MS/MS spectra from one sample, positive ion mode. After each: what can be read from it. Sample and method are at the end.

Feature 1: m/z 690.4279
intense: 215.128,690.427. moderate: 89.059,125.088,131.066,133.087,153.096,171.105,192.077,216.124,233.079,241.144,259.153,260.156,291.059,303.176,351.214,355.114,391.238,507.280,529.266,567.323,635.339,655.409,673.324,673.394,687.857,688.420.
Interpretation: Ion C31H64NO15+, likely [M+NH4]+ of C31H60O15; structure open. This scan alone may not settle the call. tR 228 s.
Chance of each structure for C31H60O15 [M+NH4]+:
  O=C(O)CCCCCCCC(=O)OCCOCCOCCOCCOCCOCCOCCOCCOCCOCCOCCO (in silico), p=0.16
  none of these, p=0.84
Peak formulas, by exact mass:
  690.427 = C31H64NO15+ (precursor)
  351.214 = C20H31O5+
  260.156 = C20H20+•
  259.153 = C13H23O5+
  233.079 = C13H13O4+
  215.128 = C11H19O4+
  171.105 = C12H13N+•
  89.059 = C4H9O2+

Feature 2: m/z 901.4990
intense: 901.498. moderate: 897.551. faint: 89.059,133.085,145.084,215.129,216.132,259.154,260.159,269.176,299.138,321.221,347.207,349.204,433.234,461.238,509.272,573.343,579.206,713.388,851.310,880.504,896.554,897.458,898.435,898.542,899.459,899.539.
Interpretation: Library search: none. Formula: undetermined. By mass alone: 133.085 C6H13O3+, 89.059 C4H9O2+. tR 228 s.

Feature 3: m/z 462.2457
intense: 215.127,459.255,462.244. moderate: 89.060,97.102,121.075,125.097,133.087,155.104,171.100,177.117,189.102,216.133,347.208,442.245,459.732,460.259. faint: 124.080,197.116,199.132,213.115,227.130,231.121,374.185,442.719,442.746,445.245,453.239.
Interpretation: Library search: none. Formula: undetermined. By mass alone: 121.075 C7H9N2+, 97.102 C7H13+, 89.060 C4H9O2+. Commonly read as 89.060 (polyethylene glycol unit), though other structures fit. tR 229 s.

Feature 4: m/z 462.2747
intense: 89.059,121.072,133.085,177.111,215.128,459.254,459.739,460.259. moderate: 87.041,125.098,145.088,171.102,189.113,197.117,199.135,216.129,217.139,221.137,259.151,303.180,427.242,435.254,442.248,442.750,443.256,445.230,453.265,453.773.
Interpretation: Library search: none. Formula: undetermined. By mass alone: 171.102 C9H15O3+, 89.059 C4H9O2+. Commonly read as 89.059 (polyethylene glycol unit), though other structures fit. tR 229 s.

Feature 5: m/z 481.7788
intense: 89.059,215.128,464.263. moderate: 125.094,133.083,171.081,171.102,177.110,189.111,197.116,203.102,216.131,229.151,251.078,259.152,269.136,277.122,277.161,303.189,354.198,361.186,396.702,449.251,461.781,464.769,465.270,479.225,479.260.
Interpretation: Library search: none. Formula: undetermined. By mass alone: 171.102 C9H15O3+, 89.059 C4H9O2+. Commonly read as 89.059 (polyethylene glycol unit), though other structures fit. tR 229 s.

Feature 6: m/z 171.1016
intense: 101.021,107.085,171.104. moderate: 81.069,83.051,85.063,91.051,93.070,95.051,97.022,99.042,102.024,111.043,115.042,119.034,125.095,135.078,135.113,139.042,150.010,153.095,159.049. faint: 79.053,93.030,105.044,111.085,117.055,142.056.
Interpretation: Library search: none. Formula: undetermined. Precursor loses CH2O2 to 125.095, CH2O2 + H2O to 107.085. By mass alone: 117.055 C5H9O3+, 107.085 C8H11+, 93.070 C7H9+, 81.069 C6H9+. tR 230 s.

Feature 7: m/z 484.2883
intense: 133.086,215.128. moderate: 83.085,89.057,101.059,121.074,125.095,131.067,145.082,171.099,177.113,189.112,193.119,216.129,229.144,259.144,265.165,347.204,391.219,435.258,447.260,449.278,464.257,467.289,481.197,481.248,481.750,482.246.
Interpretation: Best ion formula, uncertain: C25H42NO8+. This scan alone may not settle the call. tR 231 s.
Peak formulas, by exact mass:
  347.204 = C17H31O7+
  215.128 = C11H19O4+
  189.112 = C9H17O4+
  177.113 = C8H17O4+
  133.086 = C6H13O3+
  125.095 = C8H13O+
  101.059 = C5H9O2+
  83.085 = C6H11+

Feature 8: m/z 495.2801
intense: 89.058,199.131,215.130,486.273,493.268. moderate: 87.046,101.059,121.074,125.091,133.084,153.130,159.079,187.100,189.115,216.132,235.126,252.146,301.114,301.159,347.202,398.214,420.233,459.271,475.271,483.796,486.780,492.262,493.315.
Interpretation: Best ion formula, uncertain: C23H43O11+. This scan alone may not settle the call. tR 232 s.

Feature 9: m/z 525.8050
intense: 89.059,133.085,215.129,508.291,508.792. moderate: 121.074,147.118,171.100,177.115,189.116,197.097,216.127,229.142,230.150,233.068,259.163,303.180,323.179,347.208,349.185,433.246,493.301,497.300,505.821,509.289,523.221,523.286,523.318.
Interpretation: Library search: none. Formula: undetermined. By mass alone: 89.059 C4H9O2+. Commonly read as 89.059 (polyethylene glycol unit), though other structures fit. tR 233 s.

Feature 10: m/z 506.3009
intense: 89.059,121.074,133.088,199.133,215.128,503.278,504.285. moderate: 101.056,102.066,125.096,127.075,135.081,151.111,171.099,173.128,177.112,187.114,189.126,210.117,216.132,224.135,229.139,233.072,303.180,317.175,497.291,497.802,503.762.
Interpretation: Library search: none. Formula: undetermined. By mass alone: 151.111 C10H15O+, 135.081 C9H11O+, 125.096 C8H13O+. tR 234 s.

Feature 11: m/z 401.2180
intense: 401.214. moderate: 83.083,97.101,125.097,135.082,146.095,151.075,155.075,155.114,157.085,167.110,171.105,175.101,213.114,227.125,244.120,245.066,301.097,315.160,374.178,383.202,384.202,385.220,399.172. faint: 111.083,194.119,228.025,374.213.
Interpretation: Best ion formula, uncertain: C20H33O8+. This scan alone may not settle the call. tR 234 s.

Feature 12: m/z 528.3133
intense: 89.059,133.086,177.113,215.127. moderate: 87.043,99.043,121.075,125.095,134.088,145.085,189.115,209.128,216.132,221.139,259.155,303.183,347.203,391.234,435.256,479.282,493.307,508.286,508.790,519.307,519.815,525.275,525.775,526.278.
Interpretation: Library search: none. Formula: undetermined. By mass alone: 133.086 C6H13O3+, 121.075 C7H9N2+, 89.059 C4H9O2+. Commonly read as 133.086 (polyethylene glycol unit), 89.059 (polyethylene glycol unit), though other structures fit. tR 234 s.

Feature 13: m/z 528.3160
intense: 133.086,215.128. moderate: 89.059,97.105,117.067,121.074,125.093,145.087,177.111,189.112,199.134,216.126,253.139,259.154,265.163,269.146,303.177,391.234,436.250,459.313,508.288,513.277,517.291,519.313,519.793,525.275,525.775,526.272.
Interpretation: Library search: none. Formula: undetermined. By mass alone: 133.086 C6H13O3+, 89.059 C4H9O2+. Commonly read as 133.086 (polyethylene glycol unit), 89.059 (polyethylene glycol unit), though other structures fit. tR 235 s.

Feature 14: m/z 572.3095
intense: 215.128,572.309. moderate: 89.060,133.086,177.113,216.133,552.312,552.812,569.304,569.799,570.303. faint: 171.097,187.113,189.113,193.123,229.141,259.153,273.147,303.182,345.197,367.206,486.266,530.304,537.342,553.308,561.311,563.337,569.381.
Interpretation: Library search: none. Formula: undetermined. By mass alone: 133.086 C6H13O3+, 89.060 C4H9O2+. Commonly read as 133.086 (polyethylene glycol unit), 89.060 (polyethylene glycol unit), though other structures fit. tR 236 s.

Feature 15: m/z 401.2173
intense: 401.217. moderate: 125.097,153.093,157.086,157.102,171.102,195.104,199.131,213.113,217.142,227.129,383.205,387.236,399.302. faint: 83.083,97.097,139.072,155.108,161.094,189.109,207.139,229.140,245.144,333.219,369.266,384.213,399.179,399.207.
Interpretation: Best ion formula, uncertain: C20H33O8+. tR 237 s.

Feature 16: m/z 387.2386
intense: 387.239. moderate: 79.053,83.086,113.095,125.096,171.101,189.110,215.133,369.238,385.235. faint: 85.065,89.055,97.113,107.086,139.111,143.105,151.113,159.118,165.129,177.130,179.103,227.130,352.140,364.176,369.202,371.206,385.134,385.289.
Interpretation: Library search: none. Ranked ion formulas (unconfirmed): C21H31N4O3+, score 0.08. By mass alone: 139.111 C9H15O+, 125.096 C8H13O+, 107.086 C8H11+, 85.065 C5H9O+, 83.086 C6H11+, 79.053 C6H7+. tR 238 s.

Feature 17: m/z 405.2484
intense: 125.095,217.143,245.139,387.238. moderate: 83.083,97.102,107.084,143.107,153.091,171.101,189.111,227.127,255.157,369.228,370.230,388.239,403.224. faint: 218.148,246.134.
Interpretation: The ion is C20H37O8+. Likely class: Fatty Acyls. tR 238 s.
Peak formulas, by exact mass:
  387.238 = C20H35O7+ loss of H2O
  369.228 = C20H33O6+ loss of 2 H2O
  227.127 = C12H19O4+
  217.143 = C11H21O4+
  189.111 = C9H17O4+
  171.101 = C9H15O3+
  153.091 = C9H13O2+
  143.107 = C8H15O2+
  125.095 = C8H13O+

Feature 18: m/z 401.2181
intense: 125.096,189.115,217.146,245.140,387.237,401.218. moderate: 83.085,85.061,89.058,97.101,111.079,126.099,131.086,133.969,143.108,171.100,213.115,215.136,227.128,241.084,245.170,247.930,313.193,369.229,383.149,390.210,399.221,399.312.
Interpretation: Best ion formula, uncertain: C20H33O8+. This scan alone may not settle the call. tR 238 s.

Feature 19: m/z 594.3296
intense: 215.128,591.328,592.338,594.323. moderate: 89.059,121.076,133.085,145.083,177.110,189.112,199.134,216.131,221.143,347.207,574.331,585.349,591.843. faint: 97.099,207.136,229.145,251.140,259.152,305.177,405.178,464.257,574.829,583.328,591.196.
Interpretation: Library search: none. Formula: undetermined. By mass alone: 121.076 C7H9N2+, 89.059 C4H9O2+. Commonly read as 89.059 (polyethylene glycol unit), though other structures fit. tR 238 s.
